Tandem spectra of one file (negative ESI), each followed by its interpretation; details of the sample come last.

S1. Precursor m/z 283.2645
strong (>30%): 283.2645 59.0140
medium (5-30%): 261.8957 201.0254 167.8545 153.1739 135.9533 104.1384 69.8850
Best ion formula, uncertain: C18H35O2-. Much of the strong signal is not assigned to this ion. tR 1040 s. CE 77.

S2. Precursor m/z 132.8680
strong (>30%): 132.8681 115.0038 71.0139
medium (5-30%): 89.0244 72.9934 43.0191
No confident match or formula. The spectrum may be mixed. tR 1040 s. CE 77.

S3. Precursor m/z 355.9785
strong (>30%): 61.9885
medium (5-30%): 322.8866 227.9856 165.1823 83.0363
Candidate ion formulas, none certain: C14H5ClF2NO6-, score 0.13. tR 1041 s. CE 77.

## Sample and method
Acquired on: Thermo Orbitrap Exploris 240
Run type: blank
Sample metadata: material: Bacterial cells
Project: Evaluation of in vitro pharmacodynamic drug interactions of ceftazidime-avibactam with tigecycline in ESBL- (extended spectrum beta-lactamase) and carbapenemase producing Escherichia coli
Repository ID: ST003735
